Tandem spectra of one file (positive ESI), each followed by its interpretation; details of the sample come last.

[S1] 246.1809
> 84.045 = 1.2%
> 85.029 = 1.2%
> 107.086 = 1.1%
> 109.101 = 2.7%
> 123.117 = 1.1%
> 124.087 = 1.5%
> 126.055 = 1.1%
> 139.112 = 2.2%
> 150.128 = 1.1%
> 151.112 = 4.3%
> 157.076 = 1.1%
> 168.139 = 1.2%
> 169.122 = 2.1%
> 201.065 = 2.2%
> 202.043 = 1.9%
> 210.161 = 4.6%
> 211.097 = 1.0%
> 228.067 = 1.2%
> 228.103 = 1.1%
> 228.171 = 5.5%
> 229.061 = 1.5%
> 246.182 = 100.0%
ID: Tentative composition C11H24N3O3+. This ion alone may not settle the call. Retention 3.4 min.
Fragment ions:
- 246.182 C11H24N3O3+ precursor
- 228.171 C11H22N3O2+ (loss of H2O)
- 210.161 C11H20N3O+ (loss of 2 H2O)
- 169.122 C10H17O2+ (loss of CH7N3O)
- 168.139 C10H18NO+ (loss of CH6N2O2)
- 151.112 C10H15O+ (loss of CH9N3O2)
- 150.128 C10H16N+ (loss of CH8N2O3)
- 139.112 C9H15O+
- 126.055 C6H8NO2+
- 124.087 C6H10N3+
- 123.117 C9H15+
- 109.101 C8H13+
- 107.086 C8H11+
- 85.029 C4H5O2+
- 84.045 C4H6NO+

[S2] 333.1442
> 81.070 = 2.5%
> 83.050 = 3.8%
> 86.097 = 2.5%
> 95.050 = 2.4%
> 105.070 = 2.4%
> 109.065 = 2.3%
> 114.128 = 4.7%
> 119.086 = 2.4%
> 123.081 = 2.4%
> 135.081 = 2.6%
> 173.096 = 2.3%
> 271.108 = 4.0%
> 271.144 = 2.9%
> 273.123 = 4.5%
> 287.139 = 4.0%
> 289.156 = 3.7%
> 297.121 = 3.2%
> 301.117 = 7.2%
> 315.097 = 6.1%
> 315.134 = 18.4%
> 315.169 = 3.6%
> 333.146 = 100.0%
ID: Tentative composition C17H21N2O5+. Retention 3.5 min.
Fragment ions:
- 333.146 C17H21N2O5+ precursor
- 315.134 C17H19N2O4+ (loss of H2O)
- 289.156 C16H21N2O3+ (loss of CO2)
- 287.139 C16H19N2O3+ (loss of CH2O2)
- 273.123 C15H17N2O3+ (loss of C2H4O2)
- 271.144 C16H19N2O2+ (loss of CH2O3)
- 271.108 C15H15N2O3+ (loss of C2H6O2)
- 119.086 C9H11+
- 114.128 C7H16N+
- 109.065 C7H9O+
- 105.070 C8H9+
- 95.050 C6H7O+
- 86.097 C5H12N+
- 83.050 C5H7O+
- 81.070 C6H9+

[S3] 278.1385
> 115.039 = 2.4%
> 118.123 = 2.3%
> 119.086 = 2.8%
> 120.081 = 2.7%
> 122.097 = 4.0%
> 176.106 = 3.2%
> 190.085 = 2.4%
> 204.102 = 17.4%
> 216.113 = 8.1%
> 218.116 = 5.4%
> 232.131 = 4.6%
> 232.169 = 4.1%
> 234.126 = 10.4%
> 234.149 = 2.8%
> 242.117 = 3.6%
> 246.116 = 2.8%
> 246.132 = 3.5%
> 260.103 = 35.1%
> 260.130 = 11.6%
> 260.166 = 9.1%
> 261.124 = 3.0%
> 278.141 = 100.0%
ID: Losses from the precursor: 2 H2O to 242.117. Fragments with one fitting formula: 122.097 C8H12N+, 120.081 C8H10N+, 119.086 C9H11+, 118.123 C6H16NO+, 115.039 C5H7O3+. Retention 3.5 min.

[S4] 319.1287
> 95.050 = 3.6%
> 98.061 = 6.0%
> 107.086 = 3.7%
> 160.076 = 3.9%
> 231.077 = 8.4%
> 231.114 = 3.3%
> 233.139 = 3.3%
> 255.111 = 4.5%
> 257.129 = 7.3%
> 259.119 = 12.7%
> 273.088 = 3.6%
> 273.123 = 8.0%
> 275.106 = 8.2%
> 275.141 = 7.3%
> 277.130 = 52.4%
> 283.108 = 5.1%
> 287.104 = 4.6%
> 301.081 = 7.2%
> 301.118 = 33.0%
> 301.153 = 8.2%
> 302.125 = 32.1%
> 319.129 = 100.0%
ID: Tentative composition C16H19N2O5+. The call may need more than this one scan. Retention 3.6 min.

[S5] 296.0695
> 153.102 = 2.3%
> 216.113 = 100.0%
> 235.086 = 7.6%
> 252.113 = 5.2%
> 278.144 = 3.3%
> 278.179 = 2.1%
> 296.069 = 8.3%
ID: Formula candidates: C12H14N3O4S+ (score 0.53, explains 44%). If right, neutral C12H13N3O4S, [M+H]+. Losses from the precursor: SO3 to 216.113. Retention 3.7 min.

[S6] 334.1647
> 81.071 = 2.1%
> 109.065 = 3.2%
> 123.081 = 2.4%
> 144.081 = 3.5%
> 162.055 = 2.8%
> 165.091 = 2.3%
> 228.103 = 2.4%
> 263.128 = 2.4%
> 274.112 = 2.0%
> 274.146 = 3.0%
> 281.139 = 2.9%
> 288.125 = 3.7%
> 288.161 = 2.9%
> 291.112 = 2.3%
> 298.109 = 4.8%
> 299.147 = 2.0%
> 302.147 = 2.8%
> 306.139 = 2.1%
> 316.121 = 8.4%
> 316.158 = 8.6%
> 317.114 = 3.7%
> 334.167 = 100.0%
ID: C18H24NO5+; most likely C18H23NO5 as [M+H]+. No structure assigned. Retention 3.8 min.

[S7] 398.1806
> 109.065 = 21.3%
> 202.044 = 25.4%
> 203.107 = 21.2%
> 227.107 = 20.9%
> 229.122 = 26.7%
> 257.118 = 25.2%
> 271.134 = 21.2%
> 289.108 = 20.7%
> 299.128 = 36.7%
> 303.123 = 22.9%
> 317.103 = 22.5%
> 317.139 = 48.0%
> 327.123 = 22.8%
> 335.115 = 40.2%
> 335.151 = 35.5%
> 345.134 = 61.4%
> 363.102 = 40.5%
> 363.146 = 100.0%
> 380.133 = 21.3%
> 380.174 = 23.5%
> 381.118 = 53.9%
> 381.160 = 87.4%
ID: C19H28NO8+; most likely C19H24O8 as [M+NH4]+. No structure assigned. Retention 3.9 min.
Fragment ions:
- 345.134 C19H21O6+ (loss of 2 H2O + NH3)
- 327.123 C19H19O5+ (loss of H9NO3)
- 317.139 C18H21O5+ (loss of CH7NO3)
- 303.123 C17H19O5+ (loss of C2H9NO3)
- 299.128 C18H19O4+ (loss of CH9NO4)
- 289.108 C16H17O5+
- 271.134 C17H19O3+
- 257.118 C16H17O3+
- 229.122 C15H17O2+
- 203.107 C13H15O2+
- 109.065 C7H9O+

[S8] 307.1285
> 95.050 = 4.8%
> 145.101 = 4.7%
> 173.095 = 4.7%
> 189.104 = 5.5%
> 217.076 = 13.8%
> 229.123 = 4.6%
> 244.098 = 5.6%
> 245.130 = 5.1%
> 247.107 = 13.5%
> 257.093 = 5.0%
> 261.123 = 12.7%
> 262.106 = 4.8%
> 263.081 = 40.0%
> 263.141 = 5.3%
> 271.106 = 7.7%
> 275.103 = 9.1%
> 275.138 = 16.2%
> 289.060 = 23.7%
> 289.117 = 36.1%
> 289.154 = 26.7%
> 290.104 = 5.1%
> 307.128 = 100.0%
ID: Tentative composition C15H19N2O5+. Retention 3.9 min.

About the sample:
Source given for the study: environmental samples
Instrument: Q Exactive
Preparation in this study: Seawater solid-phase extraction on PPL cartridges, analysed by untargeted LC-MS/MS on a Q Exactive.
Material: coastal sea water DOM
Extract: PPL solid-phase extraction
Project: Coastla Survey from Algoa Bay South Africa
